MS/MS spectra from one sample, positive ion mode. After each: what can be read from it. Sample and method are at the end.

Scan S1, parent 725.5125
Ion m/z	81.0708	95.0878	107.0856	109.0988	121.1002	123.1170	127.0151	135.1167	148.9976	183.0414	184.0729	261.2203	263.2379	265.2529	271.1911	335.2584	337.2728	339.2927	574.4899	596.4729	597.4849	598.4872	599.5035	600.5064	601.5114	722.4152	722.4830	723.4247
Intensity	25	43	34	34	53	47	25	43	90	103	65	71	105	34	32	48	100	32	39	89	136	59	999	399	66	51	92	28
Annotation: Likely formula C41H73O8P ([M+H]+, ion C41H74O8P+). Estimated probability 0.95. Elutes at 491 s.
Chance of each structure for C41H73O8P [M+H]+: CCCCCC=CCC=CCCCCCCCC(=O)OCC(COP(=O)(O)OCC)OC(=O)CCCCCCCC=CCC=CCCCCC, p=0.30; CCC=CCC=CCC=CCCCCCCCCCC(=O)OC(COC(=O)CCCCCCCC=CCCCCCC)COP(=O)(O)OCC, p=0.09; other, p=0.61
Peak formulas, by exact mass: 121.1002 C9H13+; 123.1170 C9H15+; 135.1167 C10H15+; 183.0414 C5H12O5P+; 261.2203 C18H29O+; 335.2584 C21H35O3+; 337.2728 C21H37O3+; 599.5035 C39H67O4+

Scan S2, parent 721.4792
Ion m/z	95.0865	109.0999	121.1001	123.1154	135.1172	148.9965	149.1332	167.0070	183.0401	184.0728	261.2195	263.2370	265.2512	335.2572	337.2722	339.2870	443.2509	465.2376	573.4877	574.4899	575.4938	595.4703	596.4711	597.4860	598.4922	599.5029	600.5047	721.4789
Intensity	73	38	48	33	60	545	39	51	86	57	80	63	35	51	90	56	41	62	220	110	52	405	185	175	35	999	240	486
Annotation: Ion formula probably C39H71NaO8P+. Likely class: Glycerophospholipids. Estimated probability 0.88. Elutes at 526 s.
Peak formulas, by exact mass: 121.1001 C9H13+; 135.1172 C10H15+; 148.9965 C2H7NaO4P+; 167.0070 C2H9NaO5P+; 263.2370 C18H31O+; 335.2572 C21H35O3+; 443.2509 C21H41NaO6P+; 465.2376 C23H39NaO6P+; 573.4877 C37H65O4+; 597.4860 C37H66NaO4+; 721.4789 C39H71NaO8P+ precursor

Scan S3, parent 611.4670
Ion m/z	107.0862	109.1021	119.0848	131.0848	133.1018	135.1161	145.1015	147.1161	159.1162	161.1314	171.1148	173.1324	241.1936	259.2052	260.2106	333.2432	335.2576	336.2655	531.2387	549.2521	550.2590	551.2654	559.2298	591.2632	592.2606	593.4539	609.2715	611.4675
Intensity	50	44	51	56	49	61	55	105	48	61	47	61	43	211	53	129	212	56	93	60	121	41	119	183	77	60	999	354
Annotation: Ion formula probably C39H63O5+. Much of the strong signal is not assigned to this ion. Elutes at 510 s.

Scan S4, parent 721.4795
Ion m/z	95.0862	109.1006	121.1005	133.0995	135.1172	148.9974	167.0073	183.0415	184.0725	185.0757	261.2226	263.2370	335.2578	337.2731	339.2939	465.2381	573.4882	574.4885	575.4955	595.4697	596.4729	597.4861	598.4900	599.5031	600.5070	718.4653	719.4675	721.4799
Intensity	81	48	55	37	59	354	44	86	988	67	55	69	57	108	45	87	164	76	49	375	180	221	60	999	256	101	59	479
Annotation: Small ions: 135.1172 C10H15+, 121.1005 C9H13+. Formula: undetermined. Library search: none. Elutes at 497 s.

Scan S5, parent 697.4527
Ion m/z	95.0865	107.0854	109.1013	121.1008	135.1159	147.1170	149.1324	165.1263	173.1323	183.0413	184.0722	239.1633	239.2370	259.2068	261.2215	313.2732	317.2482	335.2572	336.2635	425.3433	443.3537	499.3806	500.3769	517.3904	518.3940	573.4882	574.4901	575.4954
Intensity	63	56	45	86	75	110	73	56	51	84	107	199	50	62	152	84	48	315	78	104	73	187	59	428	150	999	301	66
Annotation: Precursor loses C6H12O6 to 517.3904. Small ions: 173.1323 C13H17+, 149.1324 C11H17+, 147.1170 C11H15+, 135.1159 C10H15+, 121.1008 C9H13+, 107.0854 C8H11+. Formula: undetermined. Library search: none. Elutes at 480 s.

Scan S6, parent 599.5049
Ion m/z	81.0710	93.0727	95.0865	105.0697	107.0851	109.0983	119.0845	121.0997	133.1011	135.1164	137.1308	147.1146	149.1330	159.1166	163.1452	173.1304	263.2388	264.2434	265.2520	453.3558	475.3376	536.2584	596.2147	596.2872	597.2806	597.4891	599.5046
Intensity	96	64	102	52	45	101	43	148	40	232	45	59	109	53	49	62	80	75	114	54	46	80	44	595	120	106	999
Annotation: Small ions: 159.1166 C12H15+, 135.1164 C10H15+, 133.1011 C10H13+, 119.0845 C9H11+, 107.0851 C8H11+, 105.0697 C8H9+. Formula: undetermined. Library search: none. Elutes at 531 s.

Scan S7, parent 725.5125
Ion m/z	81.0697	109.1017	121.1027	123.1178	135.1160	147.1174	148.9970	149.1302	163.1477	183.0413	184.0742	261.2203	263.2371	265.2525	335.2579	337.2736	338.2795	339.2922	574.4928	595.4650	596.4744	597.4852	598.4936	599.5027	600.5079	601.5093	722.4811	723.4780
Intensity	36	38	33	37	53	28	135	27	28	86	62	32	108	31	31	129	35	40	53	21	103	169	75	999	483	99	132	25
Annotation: Likely formula C41H73O8P ([M+H]+, ion C41H74O8P+). Estimated probability 0.96. Elutes at 494 s.
Chance of each structure for C41H73O8P [M+H]+: CCCCCC=CCC=CCCCCCCCC(=O)OCC(COP(=O)(O)OCC)OC(=O)CCCCCCCC=CCC=CCCCCC, p=0.30; CCC=CCC=CCC=CCCCCCCCCCC(=O)OC(COC(=O)CCCCCCCC=CCCCCCC)COP(=O)(O)OCC, p=0.09; other, p=0.61
Peak formulas, by exact mass: 135.1160 C10H15+; 183.0413 C5H12O5P+; 263.2371 C18H31O+; 337.2736 C21H37O3+; 599.5027 C39H67O4+

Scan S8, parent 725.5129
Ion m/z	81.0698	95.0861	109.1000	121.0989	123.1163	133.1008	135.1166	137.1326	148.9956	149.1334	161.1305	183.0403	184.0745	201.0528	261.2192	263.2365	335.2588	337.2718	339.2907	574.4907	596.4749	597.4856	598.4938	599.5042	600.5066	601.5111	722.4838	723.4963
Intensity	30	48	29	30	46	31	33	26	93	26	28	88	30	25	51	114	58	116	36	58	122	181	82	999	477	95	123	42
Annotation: Likely formula C41H73O8P ([M+H]+, ion C41H74O8P+). Estimated probability 0.96. Elutes at 487 s.
Chance of each structure for C41H73O8P [M+H]+: CCCCCC=CCC=CCCCCCCCC(=O)OCC(COP(=O)(O)OCC)OC(=O)CCCCCCCC=CCC=CCCCCC, p=0.30; CCC=CCC=CCC=CCCCCCCCCCC(=O)OC(COC(=O)CCCCCCCC=CCCCCCC)COP(=O)(O)OCC, p=0.09; other, p=0.61
Peak formulas, by exact mass: 95.0861 C7H11+; 123.1163 C9H15+; 263.2365 C18H31O+; 335.2588 C21H35O3+; 337.2718 C21H37O3+; 599.5042 C39H67O4+

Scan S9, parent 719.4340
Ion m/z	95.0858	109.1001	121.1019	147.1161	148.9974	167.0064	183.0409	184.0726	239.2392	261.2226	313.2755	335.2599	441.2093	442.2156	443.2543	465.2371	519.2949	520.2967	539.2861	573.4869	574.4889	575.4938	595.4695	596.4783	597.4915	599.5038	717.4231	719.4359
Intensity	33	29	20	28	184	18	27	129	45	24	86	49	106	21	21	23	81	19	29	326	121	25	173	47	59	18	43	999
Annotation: Small ions: 147.1161 C11H15+, 95.0858 C7H11+. Formula: undetermined. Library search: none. Elutes at 481 s.

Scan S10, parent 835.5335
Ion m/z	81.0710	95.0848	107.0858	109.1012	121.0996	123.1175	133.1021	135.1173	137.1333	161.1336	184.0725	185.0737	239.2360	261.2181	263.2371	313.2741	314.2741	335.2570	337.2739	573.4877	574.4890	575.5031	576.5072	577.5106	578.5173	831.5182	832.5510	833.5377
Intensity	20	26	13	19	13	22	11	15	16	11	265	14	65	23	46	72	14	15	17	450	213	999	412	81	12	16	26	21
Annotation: A weak lead: PI 34:2, C43H79O13P, [M+H]+. Estimated probability 0.61. Elutes at 533 s.
Peak formulas, by exact mass: 184.0725 C9H12O4+•; 239.2360 C16H31O+; 263.2371 C18H31O+; 313.2741 C19H37O3+; 573.4877 C37H65O4+; 575.5031 C37H67O4+

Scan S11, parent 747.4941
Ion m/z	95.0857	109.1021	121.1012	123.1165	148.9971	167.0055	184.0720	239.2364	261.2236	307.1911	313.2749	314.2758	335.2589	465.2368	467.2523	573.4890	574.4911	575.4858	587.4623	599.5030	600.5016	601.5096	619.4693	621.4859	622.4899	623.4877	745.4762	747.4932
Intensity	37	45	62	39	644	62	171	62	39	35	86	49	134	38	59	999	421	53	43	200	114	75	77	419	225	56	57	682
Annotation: [M+Na]+ of C41H73O8P; probably CCCCCC=CCC=CCCCCCCCC(=O)OCC(COP(=O)(O)OCC)OC(=O)CCCCCCCC=CCC=CCCCCC or a near isomer. Likely class: Glycerophospholipids. Estimated probability 0.90. Elutes at 523 s.
Chance of each structure for C41H73O8P [M+Na]+: CCCCCC=CCC=CCCCCCCCC(=O)OCC(COP(=O)(O)OCC)OC(=O)CCCCCCCC=CCC=CCCCCC, p=0.26; CCCCCC=CCC=CCC=CCC=CCCCC(=O)OC(COC(=O)CCCCCCCCCCCCCCC)COP(=O)(O)OCC, p=0.12; CCC=CCC=CCC=CCC=CCCC(=O)OC(COC(=O)CCCCCCCCCCCCCCCCCCC)COP(=O)(O)OCC, p=0.06; other, p=0.56
Peak formulas, by exact mass: 121.1012 C9H13+; 148.9971 C2H7NaO4P+; 184.0720 C9H12O4+•; 239.2364 C16H31O+; 335.2589 C21H35O3+; 573.4890 C37H65O4+; 587.4623 C35H64NaO5+; 599.5030 C39H67O4+; 747.4932 C41H73NaO8P+ precursor

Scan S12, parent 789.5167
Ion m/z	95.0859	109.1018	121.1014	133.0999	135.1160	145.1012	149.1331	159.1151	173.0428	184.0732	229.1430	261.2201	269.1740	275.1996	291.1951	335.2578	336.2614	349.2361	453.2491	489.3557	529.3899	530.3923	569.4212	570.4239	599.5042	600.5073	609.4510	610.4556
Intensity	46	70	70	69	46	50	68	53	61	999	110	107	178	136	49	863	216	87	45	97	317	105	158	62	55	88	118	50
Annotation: Precursor loses C6H12O6 to 609.4510. Small ions: 121.1014 C9H13+. Formula: undetermined. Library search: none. Elutes at 524 s.

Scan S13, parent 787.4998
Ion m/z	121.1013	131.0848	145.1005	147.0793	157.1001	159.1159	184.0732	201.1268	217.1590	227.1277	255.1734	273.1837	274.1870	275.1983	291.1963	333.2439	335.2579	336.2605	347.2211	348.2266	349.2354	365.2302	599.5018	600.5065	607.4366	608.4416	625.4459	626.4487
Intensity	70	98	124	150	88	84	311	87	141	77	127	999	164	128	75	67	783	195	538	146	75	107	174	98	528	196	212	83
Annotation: Precursor loses C6H10O5 to 625.4459, C6H12O6 to 607.4366. Small ions: 159.1159 C12H15+, 157.1001 C12H13+, 145.1005 C11H13+, 131.0848 C10H11+, 121.1013 C9H13+. Formula: undetermined. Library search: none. Elutes at 495 s.

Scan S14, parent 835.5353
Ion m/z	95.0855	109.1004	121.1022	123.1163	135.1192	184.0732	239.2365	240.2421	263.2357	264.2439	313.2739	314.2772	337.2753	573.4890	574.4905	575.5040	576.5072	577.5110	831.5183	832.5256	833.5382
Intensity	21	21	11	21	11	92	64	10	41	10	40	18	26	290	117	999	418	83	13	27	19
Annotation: A weak lead: PI 34:2, C43H79O13P, [M+H]+. Estimated probability 0.62. Elutes at 541 s.
Peak formulas, by exact mass: 239.2365 C16H31O+; 263.2357 C18H31O+; 573.4890 C37H65O4+; 575.5040 C37H67O4+

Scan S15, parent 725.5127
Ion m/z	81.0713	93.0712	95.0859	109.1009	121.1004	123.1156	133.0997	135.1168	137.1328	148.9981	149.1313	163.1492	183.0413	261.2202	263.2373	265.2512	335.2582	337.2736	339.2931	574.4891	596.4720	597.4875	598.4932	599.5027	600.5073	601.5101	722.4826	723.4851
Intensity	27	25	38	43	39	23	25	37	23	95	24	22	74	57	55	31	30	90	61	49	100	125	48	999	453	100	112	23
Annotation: Likely formula C41H73O8P ([M+H]+, ion C41H74O8P+). Estimated probability 0.96. Elutes at 519 s.
Chance of each structure for C41H73O8P [M+H]+: CCCCCC=CCC=CCCCCCCCC(=O)OCC(COP(=O)(O)OCC)OC(=O)CCCCCCCC=CCC=CCCCCC, p=0.30; CCC=CCC=CCC=CCCCCCCCCCC(=O)OC(COC(=O)CCCCCCCC=CCCCCCC)COP(=O)(O)OCC, p=0.09; other, p=0.61
Peak formulas, by exact mass: 109.1009 C8H13+; 183.0413 C5H12O5P+; 261.2202 C18H29O+; 263.2373 C18H31O+; 337.2736 C21H37O3+; 597.4875 C39H65O4+; 599.5027 C39H67O4+

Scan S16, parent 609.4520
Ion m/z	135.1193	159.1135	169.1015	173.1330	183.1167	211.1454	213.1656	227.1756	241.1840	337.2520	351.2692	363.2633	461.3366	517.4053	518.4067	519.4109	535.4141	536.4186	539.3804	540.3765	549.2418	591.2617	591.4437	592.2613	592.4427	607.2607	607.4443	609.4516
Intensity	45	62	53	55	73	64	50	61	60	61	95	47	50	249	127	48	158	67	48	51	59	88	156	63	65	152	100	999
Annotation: Ion formula probably C39H61O5+. Elutes at 482 s.

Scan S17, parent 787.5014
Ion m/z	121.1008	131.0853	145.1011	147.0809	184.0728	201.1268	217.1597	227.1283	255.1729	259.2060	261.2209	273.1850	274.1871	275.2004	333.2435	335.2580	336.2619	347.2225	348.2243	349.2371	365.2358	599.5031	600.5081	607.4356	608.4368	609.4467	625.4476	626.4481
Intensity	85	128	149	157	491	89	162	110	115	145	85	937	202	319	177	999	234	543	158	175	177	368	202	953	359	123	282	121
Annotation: Precursor loses C6H10O5 to 625.4476, C6H12O6 to 607.4356. Small ions: 145.1011 C11H13+, 131.0853 C10H11+, 121.1008 C9H13+. Formula: undetermined. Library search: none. Elutes at 493 s.

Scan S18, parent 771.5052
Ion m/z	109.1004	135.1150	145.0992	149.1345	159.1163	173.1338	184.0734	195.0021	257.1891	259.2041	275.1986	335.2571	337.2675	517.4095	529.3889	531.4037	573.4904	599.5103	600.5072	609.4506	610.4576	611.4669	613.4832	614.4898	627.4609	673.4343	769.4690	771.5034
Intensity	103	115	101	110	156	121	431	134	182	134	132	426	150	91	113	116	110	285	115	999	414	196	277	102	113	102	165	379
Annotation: Precursor loses C6H10O5 to 609.4506. Small ions: 159.1163 C12H15+, 109.1004 C8H13+. Formula: undetermined. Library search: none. Elutes at 525 s.

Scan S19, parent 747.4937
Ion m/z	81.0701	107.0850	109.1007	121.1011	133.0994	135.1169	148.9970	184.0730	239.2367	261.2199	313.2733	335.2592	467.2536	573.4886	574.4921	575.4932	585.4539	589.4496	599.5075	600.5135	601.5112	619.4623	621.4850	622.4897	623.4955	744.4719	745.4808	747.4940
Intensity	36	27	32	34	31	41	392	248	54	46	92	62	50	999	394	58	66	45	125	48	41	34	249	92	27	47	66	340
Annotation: [M+Na]+ of C41H73O8P; probably CCCCCC=CCC=CCCCCCCCC(=O)OCC(COP(=O)(O)OCC)OC(=O)CCCCCCCC=CCC=CCCCCC or a near isomer. Likely class: Glycerophospholipids. Estimated probability 0.89. Elutes at 504 s.
Chance of each structure for C41H73O8P [M+Na]+: CCCCCC=CCC=CCCCCCCCC(=O)OCC(COP(=O)(O)OCC)OC(=O)CCCCCCCC=CCC=CCCCCC, p=0.26; CCCCCC=CCC=CCC=CCC=CCCCC(=O)OC(COC(=O)CCCCCCCCCCCCCCC)COP(=O)(O)OCC, p=0.12; CCC=CCC=CCC=CCC=CCCC(=O)OC(COC(=O)CCCCCCCCCCCCCCCCCCC)COP(=O)(O)OCC, p=0.06; other, p=0.56
Peak formulas, by exact mass: 135.1169 C10H15+; 148.9970 C2H7NaO4P+; 184.0730 C9H12O4+•; 239.2367 C16H31O+; 261.2199 C18H29O+; 313.2733 C19H37O3+; 573.4886 C37H65O4+; 747.4940 C41H73NaO8P+ precursor

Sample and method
Source given for the study: food metagenome
Mass spectrometer: maXis
Preparation in this study: Standard ethanol extraction; C18 reversed-phase UHPLC; Bruker maXis Impact Q-TOF, positive polarity LC-MS/MS.
This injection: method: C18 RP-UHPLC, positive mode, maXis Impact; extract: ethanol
Study: GFOP - Food - Plate12 fruit vegetable
